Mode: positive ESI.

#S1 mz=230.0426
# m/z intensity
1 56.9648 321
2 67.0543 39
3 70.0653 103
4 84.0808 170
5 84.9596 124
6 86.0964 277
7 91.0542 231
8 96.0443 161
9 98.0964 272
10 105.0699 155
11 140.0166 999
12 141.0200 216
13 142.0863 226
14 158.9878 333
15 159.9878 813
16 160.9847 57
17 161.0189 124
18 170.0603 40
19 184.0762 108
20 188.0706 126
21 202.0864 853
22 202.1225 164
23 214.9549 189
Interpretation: Fragments with one fitting formula: 105.0699 C8H9+, 96.0443 C5H6NO+, 91.0542 C7H7+, 70.0653 C4H8N+. Collision energy 40.

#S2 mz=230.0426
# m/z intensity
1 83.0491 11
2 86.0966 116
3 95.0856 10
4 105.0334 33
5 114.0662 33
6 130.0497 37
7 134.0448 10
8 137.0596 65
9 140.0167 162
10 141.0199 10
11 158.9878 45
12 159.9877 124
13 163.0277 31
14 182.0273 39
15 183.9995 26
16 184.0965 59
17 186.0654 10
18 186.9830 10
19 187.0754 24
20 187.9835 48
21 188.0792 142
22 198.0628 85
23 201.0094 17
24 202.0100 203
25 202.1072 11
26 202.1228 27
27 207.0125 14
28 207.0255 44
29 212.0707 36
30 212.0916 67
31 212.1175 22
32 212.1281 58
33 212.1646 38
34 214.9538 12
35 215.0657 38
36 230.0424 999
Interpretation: Fragments with one fitting formula: 114.0662 C4H8N3O+, 105.0334 C7H5O+, 83.0491 C5H7O+. Collision energy 20.

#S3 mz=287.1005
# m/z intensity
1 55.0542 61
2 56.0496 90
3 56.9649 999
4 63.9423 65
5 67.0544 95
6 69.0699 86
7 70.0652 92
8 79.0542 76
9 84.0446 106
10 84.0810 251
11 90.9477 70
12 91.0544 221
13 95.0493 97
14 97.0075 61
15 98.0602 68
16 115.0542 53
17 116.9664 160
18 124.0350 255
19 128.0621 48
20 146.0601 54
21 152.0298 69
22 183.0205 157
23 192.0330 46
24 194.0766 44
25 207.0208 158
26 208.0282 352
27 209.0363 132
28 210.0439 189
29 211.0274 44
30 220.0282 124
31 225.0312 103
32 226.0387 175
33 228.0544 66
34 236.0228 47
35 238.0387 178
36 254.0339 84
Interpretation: Fragments with one fitting formula: 115.0542 C9H7+, 98.0602 C5H8NO+, 95.0493 C6H7O+, 91.0544 C7H7+, 84.0810 C5H10N+, 84.0446 C4H6NO+, 79.0542 C6H7+, 70.0652 C4H8N+, 69.0699 C5H9+, 67.0544 C5H7+, 56.0496 C3H6N+, 55.0542 C4H7+. Collision energy 80.

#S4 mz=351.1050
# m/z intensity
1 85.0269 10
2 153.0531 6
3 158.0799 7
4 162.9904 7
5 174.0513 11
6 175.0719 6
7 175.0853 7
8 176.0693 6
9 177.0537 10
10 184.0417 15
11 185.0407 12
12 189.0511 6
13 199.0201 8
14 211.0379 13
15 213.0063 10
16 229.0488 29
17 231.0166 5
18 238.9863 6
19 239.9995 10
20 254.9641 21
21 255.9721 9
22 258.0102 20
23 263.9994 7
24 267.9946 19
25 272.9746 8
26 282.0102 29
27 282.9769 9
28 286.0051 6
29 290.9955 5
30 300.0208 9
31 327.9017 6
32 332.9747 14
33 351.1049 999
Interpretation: C15H20NaO8+; most likely C15H20O8 as [M+Na]+. No structure assigned. Collision energy 25.

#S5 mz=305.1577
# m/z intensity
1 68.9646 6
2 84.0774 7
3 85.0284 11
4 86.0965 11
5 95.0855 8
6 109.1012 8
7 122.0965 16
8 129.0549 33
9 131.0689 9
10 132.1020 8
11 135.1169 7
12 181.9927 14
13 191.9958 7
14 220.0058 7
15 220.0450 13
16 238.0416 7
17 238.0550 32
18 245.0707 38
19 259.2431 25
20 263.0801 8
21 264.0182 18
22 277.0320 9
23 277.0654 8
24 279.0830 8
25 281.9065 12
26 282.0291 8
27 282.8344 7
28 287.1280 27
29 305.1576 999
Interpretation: Fragments with one fitting formula: 135.1169 C10H15+, 132.1020 C6H14NO2+, 122.0965 C8H12N+, 109.1012 C8H13+, 95.0855 C7H11+, 86.0965 C5H12N+, 85.0284 C4H5O2+. Collision energy 30.

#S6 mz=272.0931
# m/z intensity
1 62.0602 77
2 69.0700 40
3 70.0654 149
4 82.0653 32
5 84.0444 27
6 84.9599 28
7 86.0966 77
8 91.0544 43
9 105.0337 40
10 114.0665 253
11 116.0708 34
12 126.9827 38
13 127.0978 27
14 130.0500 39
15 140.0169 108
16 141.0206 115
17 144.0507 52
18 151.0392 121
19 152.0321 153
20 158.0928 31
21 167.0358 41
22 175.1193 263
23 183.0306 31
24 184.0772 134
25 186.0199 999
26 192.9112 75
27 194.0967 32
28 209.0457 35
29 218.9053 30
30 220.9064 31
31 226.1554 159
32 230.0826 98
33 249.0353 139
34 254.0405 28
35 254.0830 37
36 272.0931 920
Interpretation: C10H19NNaO4S+; most likely C10H19NO4S as [M+Na]+. No structure assigned. A better scan would help confirm this. Confidence 0.92. Collision energy 30.
Annotated peaks: 272.0931 = C10H19NNaO4S+ precursor | 230.0826 = C8H17NNaO3S+ (C2H2O lost) | 186.0199 = C5H9NNaO3S+ (C5H10O lost) | 184.0772 = C7H15NNaOS+ (C3H4O3 lost) | 152.0321 = C5H7NNaO3+ (C5H12OS lost) | 140.0169 = C6H6NOS+ (C4H13NaO3 lost) | 91.0544 = C7H7+ (C3H12NNaO4S lost) | 86.0966 = C5H12N+ (C5H7NaO4S lost) | 70.0654 = C4H8N+ | 62.0602 = C2H8NO+
Possible structures for C10H19NO4S [M+Na]+ (probability): N-acetylfelinine*, CC(=O)NC(CSC(C)(C)CCO)C(=O)O 0.33 | none of these 0.67

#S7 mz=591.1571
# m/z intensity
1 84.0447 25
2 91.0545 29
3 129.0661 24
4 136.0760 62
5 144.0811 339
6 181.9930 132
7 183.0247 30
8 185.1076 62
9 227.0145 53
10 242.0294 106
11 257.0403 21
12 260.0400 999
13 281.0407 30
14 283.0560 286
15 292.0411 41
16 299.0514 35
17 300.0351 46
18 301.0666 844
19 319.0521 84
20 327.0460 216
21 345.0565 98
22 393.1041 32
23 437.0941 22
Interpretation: Fragments with one fitting formula: 144.0811 C10H10N+, 136.0760 C8H10NO+. Collision energy 40.

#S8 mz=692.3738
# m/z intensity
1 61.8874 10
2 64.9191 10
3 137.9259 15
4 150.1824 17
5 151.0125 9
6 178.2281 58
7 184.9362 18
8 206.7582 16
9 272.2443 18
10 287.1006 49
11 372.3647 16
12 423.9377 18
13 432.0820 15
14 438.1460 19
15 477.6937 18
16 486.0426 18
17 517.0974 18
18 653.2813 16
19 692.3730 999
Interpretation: Ion formula C31H50N9O9+; adduct and structure open. A better scan would help confirm this. Collision energy 10.

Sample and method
Species named by the depositors: Homo sapiens
Study: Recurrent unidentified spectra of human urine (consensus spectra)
